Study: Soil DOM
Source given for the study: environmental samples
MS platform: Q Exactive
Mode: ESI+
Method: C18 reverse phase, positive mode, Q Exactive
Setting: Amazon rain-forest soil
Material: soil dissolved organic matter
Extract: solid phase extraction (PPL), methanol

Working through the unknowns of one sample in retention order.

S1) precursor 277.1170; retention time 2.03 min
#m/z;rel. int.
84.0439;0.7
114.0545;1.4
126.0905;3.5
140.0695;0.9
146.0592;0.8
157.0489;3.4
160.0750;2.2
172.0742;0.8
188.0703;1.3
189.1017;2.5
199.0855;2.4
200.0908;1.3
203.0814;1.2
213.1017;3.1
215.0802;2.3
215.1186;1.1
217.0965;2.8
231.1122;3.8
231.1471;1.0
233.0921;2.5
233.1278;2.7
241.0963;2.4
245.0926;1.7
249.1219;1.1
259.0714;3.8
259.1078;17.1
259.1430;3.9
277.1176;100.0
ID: By mass alone: 157.0489 C7H9O4+, 126.0905 C7H12NO+, 114.0545 C5H8NO2+.

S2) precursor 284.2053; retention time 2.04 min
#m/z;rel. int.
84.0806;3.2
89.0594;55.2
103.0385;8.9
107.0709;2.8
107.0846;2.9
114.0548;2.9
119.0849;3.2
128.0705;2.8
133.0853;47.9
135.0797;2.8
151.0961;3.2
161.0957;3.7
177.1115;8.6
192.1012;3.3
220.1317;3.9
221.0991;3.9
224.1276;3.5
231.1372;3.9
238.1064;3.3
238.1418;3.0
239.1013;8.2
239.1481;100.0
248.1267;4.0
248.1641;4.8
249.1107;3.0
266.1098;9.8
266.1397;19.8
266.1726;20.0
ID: No confident match or formula.

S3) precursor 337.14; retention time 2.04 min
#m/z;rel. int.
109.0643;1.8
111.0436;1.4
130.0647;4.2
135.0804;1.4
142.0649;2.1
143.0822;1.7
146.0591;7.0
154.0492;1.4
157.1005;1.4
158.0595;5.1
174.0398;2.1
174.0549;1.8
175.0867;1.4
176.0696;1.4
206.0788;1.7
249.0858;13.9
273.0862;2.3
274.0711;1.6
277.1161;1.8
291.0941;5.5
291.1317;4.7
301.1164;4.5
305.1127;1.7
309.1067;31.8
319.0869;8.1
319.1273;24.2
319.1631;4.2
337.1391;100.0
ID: By mass alone: 146.0591 C9H8NO+, 142.0649 C10H8N+, 130.0647 C9H8N+, 109.0643 C7H9O+.

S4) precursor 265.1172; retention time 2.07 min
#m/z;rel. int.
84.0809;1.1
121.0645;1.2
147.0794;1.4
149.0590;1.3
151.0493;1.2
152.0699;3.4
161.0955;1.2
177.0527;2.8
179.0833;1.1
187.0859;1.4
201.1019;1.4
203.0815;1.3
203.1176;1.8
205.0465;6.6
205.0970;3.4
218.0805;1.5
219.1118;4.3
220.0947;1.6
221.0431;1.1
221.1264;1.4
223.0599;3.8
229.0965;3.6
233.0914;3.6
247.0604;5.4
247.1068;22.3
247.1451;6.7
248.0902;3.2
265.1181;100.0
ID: By mass alone: 152.0699 C8H10NO2+, 147.0794 C10H11O+, 121.0645 C8H9O+.

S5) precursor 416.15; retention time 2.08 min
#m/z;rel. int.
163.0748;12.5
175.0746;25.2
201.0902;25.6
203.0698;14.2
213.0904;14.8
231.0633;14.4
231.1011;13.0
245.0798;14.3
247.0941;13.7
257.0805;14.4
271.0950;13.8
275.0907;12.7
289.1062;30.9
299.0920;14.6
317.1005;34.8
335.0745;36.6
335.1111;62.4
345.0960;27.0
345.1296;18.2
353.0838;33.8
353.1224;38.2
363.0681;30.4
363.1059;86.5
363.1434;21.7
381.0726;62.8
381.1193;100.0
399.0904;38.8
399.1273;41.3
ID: No confident match or formula.

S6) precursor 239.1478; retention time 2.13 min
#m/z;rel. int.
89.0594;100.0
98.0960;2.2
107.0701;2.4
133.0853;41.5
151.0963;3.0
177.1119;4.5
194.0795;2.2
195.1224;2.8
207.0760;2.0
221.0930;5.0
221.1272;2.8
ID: By mass alone: 133.0853 C6H13O3+, 89.0594 C4H9O2+.

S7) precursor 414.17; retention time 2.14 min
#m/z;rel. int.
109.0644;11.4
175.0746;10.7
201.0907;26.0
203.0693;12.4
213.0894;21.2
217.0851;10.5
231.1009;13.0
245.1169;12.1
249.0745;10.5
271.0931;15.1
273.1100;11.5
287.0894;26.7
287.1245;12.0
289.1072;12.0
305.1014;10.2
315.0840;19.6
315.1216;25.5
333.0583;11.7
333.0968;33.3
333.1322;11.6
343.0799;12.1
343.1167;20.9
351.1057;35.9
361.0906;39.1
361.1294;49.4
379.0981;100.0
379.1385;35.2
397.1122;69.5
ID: By mass alone: 109.0644 C7H9O+.

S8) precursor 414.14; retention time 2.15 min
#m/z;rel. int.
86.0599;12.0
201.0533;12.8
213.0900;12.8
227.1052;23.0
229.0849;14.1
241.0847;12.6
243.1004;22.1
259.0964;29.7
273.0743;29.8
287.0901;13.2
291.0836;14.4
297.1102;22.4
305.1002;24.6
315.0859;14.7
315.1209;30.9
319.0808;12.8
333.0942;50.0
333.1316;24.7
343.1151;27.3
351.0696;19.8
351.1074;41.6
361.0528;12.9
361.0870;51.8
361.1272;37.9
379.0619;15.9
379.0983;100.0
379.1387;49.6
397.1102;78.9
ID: Reads as metal adduct ion.

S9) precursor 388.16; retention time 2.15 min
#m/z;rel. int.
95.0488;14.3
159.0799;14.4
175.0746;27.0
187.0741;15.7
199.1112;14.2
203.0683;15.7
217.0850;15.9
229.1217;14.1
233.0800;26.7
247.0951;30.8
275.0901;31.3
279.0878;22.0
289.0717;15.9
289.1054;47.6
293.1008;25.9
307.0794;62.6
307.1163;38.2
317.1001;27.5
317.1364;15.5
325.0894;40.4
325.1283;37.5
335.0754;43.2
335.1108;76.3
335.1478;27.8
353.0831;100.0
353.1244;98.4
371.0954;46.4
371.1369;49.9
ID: By mass alone: 95.0488 C6H7O+.

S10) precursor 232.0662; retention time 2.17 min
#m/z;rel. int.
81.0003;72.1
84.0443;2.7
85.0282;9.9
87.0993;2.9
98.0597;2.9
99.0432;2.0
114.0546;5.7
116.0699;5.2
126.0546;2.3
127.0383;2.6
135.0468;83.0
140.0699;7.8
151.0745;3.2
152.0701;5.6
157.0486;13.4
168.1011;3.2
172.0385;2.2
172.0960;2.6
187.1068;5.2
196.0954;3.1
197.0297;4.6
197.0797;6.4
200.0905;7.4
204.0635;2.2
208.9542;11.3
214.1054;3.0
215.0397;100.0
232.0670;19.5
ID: Not annotated.

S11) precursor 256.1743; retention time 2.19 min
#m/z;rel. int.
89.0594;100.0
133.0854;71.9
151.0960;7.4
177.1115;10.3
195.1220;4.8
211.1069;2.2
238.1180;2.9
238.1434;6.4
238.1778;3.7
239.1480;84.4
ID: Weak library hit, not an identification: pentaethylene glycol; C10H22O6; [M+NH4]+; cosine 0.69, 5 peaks. By mass alone: 151.0960 C6H15O4+.

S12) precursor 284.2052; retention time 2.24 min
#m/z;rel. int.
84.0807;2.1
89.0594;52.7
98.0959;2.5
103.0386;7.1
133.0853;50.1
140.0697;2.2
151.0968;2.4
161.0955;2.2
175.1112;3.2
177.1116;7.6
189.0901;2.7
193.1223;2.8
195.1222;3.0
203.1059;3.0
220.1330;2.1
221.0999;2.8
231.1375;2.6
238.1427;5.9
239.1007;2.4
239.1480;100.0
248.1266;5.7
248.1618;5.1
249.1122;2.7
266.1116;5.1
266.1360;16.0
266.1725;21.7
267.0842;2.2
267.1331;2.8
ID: Not annotated.

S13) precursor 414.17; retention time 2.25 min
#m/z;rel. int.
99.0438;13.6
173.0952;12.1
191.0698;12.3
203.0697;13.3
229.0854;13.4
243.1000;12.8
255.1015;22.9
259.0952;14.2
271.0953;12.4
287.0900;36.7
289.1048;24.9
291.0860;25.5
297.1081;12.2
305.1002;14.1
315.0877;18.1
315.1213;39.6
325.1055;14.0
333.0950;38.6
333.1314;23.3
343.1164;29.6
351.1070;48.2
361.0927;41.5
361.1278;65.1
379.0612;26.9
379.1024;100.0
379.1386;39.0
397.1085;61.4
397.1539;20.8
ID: By mass alone: 99.0438 C5H7O2+.

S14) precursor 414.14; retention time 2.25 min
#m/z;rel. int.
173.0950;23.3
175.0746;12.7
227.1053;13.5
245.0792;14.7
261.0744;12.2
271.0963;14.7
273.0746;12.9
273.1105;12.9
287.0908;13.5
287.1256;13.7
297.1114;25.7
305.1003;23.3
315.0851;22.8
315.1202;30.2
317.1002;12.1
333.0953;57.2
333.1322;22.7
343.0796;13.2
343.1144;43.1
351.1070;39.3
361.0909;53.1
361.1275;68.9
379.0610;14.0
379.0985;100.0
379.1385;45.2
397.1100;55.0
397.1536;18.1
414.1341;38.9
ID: No annotation.

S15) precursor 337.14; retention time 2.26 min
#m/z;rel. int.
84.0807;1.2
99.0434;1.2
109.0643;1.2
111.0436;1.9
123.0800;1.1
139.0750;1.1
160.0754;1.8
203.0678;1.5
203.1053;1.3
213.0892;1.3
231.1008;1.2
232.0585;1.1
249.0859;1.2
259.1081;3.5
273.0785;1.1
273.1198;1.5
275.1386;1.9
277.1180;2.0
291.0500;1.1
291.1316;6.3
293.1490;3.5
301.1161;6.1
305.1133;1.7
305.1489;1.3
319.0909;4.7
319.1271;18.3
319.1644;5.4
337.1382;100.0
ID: By mass alone: 139.0750 C8H11O2+, 123.0800 C8H11O+, 111.0436 C6H7O2+, 109.0643 C7H9O+, 99.0434 C5H7O2+, 84.0807 C5H10N+.

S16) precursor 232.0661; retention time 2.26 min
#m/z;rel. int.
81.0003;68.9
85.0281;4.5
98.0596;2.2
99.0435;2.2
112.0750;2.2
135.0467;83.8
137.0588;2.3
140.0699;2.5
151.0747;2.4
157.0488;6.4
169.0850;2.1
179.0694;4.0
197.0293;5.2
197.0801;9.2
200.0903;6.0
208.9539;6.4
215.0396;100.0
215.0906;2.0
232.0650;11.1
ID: Not annotated.

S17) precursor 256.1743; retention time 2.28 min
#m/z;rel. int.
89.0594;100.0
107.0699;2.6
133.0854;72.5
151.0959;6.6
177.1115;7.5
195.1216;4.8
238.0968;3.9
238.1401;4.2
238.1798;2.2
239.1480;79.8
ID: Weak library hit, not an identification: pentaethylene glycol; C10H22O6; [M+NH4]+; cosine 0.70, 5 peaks. By mass alone: 151.0959 C6H15O4+.

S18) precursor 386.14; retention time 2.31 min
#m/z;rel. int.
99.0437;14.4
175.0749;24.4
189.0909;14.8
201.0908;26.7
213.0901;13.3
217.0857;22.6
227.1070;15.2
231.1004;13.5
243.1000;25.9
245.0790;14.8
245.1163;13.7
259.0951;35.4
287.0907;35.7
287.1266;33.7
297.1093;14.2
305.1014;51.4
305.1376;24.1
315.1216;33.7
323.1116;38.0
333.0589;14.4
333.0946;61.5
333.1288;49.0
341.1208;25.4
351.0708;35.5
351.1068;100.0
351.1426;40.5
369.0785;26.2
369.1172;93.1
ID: By mass alone: 99.0437 C5H7O2+.

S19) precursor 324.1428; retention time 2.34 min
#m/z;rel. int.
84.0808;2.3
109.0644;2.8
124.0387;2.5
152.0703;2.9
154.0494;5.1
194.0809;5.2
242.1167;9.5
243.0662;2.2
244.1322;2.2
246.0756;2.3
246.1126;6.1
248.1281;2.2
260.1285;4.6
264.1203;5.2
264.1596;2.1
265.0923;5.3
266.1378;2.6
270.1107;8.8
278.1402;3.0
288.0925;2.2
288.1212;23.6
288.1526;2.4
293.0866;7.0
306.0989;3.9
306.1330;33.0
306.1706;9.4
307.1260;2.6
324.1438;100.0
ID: By mass alone: 154.0494 C7H8NO3+, 152.0703 C8H10NO2+, 124.0387 C6H6NO2+, 109.0644 C7H9O+, 84.0808 C5H10N+.
